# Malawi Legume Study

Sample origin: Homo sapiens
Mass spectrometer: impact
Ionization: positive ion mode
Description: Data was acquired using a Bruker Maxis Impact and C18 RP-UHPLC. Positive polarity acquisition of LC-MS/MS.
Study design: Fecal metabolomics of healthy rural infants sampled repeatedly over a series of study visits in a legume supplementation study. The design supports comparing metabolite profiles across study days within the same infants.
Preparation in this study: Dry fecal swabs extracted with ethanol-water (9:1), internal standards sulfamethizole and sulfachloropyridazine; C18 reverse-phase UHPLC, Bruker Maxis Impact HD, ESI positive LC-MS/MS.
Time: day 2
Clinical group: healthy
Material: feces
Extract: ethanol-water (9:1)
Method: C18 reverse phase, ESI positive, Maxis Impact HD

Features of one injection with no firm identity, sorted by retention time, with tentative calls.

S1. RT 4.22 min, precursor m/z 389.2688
25-100% | 335.236 [C24H31O+ (loss of 3 H2O)], 353.248 [C24H33O2+ (loss of 2 H2O)], 371.257 [C24H35O3+ (loss of H2O)], 389.268 [C24H37O4+ precursor]
5-25% | 119.126, 133.101 [C10H13+], 157.103, 175.114, 181.098, 183.114, 193.121 [C12H17O2+], 195.140 [C12H19O2+], 197.132 [C15H17+], 210.136, 225.164 [C17H21+], 227.145, 229.162, 245.153 [C16H21O2+], 259.173, 261.162, 271.165, 311.199 [C21H27O2+ (loss of C3H10O2)], 317.224 [C24H29+ (loss of H8O4)], 335.208, 336.246, 354.253, 372.259, 373.263
What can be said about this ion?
Likely formula C24H36O4 ([M+H]+, ion C24H37O4+). Confidence 0.73.
Structure candidates, most likely first: CC(CCC(=O)O)C1CCC2C3C(O)C(O)C4CC(O)CCC4(C)C3CC(O)C12C as [M+H-2H2O]+ 0.10; 3,12-Diketocholanic acid, CC(CCC(=O)O)C1CCC2C3CCC4CC(=O)CCC4(C)C3CC(=O)C12C as [M+H]+ 0.09; other 0.81

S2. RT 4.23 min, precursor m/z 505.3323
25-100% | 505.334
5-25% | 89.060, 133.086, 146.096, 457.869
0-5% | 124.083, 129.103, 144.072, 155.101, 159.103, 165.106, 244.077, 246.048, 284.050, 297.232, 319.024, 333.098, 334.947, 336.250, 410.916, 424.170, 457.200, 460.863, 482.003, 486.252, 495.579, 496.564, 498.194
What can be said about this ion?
By mass alone: 146.096 C10H12N+, 129.103 C6H13N2O+, 89.060 C4H9O2+. Often a marker: 89.060 (polyethylene glycol unit); isomers are possible.

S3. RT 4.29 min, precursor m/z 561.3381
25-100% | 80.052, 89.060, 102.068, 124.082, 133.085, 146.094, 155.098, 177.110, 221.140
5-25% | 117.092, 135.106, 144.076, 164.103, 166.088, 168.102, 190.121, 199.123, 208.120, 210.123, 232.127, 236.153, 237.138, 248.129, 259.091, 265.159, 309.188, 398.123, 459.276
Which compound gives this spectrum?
By mass alone: 117.092 C6H13O2+, 89.060 C4H9O2+. Often a marker: 89.060 (polyethylene glycol unit); isomers are possible.

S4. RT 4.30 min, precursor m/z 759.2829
25-100% | 297.123 [C17H17N2O3+], 583.255 [C33H35N4O6+], 759.284 [C39H43N4O12+ precursor]
5-25% | 245.123 [C9H17N4O4+], 298.133 [C20H16N3+], 299.104 [C16H15N2O4+], 299.142 [C22H19O+], 356.130, 395.127, 447.305 [C34H39+], 499.100, 508.768, 511.984, 583.310, 584.257, 584.319, 585.257, 589.804, 591.500, 625.451, 681.624, 684.428, 685.303, 695.325, 705.683, 737.119, 739.861, 741.279 [C39H41N4O11+ (loss of H2O)]
What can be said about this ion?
Tentative composition C39H43N4O12+. This scan alone may not settle the call. Confidence 0.78.

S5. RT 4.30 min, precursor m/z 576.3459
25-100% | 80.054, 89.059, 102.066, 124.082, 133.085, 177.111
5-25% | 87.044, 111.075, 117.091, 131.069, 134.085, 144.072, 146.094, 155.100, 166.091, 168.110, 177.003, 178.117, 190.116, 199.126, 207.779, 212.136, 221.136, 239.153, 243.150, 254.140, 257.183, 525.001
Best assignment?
By mass alone: 89.059 C4H9O2+, 87.044 C4H7O2+. Often a marker: 89.059 (polyethylene glycol unit); isomers are possible.

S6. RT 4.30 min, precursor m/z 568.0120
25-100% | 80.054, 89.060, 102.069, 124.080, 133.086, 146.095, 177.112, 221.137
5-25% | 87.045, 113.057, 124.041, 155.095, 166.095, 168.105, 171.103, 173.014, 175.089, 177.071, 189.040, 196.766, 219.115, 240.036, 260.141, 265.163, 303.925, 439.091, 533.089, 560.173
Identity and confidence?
By mass alone: 89.060 C4H9O2+, 87.045 C4H7O2+. Often a marker: 89.060 (polyethylene glycol unit); isomers are possible.

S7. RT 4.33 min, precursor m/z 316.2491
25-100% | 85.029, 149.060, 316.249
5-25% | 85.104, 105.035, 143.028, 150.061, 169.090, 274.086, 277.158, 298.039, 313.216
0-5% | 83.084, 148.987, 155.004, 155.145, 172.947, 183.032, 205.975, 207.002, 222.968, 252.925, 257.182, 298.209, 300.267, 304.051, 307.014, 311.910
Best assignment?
Tentative composition C17H34NO4+.

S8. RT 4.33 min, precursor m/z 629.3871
25-100% | 89.059 [C4H9O2+], 102.068, 133.086 [C6H13O3+], 146.093, 166.089, 177.111 [C8H17O4+], 210.115, 221.141, 381.318
5-25% | 80.053, 87.040, 117.092 [C6H13O2+], 124.079, 144.079, 145.101 [C11H13+], 168.108, 190.122, 199.125, 222.142, 232.128, 243.154, 382.321, 399.325 [C27H43O2+], 437.227, 593.366 [C33H53O9+ (loss of 2 H2O)], 626.691, 627.348, 627.863
Annotation?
Likely formula C33H56O11 ([M+H]+, ion C33H57O11+). This scan alone may not settle the call. Confidence 0.75.

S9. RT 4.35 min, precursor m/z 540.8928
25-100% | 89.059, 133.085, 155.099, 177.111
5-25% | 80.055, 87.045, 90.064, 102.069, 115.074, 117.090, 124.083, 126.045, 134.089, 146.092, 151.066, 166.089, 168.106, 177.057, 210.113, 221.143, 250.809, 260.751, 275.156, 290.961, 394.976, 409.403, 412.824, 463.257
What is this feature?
By mass alone: 89.059 C4H9O2+, 87.045 C4H7O2+. Often a marker: 89.059 (polyethylene glycol unit); isomers are possible.

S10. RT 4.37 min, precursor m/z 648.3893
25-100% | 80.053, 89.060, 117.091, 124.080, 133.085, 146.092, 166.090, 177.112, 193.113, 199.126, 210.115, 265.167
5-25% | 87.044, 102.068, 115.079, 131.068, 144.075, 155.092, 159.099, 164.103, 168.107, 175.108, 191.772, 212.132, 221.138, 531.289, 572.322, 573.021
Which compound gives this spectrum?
By mass alone: 146.092 C5H12N3O2+, 89.060 C4H9O2+, 87.044 C4H7O2+. Often a marker: 89.060 (polyethylene glycol unit); isomers are possible.

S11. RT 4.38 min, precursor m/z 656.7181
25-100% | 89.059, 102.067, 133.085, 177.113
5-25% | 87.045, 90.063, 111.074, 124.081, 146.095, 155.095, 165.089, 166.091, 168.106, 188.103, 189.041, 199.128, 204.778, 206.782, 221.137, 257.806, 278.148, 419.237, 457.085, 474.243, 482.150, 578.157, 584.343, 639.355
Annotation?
By mass alone: 89.059 C4H9O2+, 87.045 C4H7O2+. Often a marker: 89.059 (polyethylene glycol unit); isomers are possible.

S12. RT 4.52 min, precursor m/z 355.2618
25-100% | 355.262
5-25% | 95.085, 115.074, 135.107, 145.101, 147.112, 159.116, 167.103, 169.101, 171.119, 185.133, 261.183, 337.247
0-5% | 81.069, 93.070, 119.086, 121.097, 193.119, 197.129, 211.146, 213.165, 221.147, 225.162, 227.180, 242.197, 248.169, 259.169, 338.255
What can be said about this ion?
Tentative composition C24H35O2+.

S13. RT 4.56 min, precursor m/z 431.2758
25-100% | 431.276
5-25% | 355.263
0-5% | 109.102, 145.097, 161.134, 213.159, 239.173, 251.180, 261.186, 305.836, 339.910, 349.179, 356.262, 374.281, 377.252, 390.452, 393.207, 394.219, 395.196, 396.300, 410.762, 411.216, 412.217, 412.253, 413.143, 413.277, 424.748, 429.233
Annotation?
Tentative composition C24H40NaO5+. This scan alone may not settle the call.

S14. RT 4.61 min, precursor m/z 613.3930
25-100% | 365.316, 383.329 [C27H43O+], 384.336, 401.337
5-25% | 127.104, 131.083, 133.100 [C10H13+], 135.116 [C10H15+], 147.031, 147.118 [C11H15+], 163.149 [C12H19+], 175.150, 187.147 [C14H19+], 189.168, 201.166, 202.162, 215.177, 227.173, 233.016, 269.231, 366.325, 381.315, 384.282, 419.354 [C27H47O3+], 512.953, 541.358, 559.365 [C33H51O7+ (loss of 3 H2O)], 568.675
Annotation?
Likely formula C33H56O10 ([M+H]+, ion C33H57O10+). Confidence 0.77.
Structure candidates for C33H56O10 [M+H]+, most likely first: cholestane-3,7,12,25-tetrol-3-glucuronide, CC(CCCC(C)(C)O)C1CCC2C3C(O)CC4CC(OC5OC(C(=O)O)C(O)C(O)C5O)CCC4(C)C3CC(O)C12C 0.22; other 0.78

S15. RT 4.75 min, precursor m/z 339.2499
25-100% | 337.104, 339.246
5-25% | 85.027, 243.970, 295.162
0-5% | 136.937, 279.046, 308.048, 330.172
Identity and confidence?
Tentative composition C18H36NaO4+. This scan alone may not settle the call. Some main peaks are unassigned, so the spectrum may be mixed.

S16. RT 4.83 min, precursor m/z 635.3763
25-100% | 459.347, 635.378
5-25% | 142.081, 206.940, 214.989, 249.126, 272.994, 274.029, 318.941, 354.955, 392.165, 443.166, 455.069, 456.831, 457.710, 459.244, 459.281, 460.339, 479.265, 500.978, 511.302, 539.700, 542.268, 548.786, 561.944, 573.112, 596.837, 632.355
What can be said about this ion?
Tentative composition C33H56NaO10+. This scan alone may not settle the call.

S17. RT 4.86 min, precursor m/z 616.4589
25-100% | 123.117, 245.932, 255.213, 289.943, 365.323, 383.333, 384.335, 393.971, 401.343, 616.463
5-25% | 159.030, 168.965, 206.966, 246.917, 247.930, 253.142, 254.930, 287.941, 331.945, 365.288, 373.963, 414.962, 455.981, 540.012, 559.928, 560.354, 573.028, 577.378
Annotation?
Tentative composition C30H66NO11+. This scan alone may not settle the call. Some main peaks are unassigned, so the spectrum may be mixed.

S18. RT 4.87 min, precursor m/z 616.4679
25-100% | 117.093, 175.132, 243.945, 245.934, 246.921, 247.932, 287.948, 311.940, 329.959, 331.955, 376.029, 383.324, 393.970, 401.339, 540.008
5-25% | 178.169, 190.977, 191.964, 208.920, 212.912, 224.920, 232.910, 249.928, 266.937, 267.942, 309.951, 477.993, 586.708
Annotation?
Tentative composition C30H66NO11+. This scan alone may not settle the call. Some main peaks are unassigned, so the spectrum may be mixed.

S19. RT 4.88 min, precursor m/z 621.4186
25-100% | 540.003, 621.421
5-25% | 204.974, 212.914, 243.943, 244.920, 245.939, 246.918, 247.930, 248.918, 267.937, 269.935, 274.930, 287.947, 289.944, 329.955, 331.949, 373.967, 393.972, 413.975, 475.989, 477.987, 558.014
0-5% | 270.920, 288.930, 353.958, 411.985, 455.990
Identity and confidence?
Composition C30H62NaO11+; not identified further. Another ion of the same compound would help confirm this. Some main peaks are unassigned, so the spectrum may be mixed.
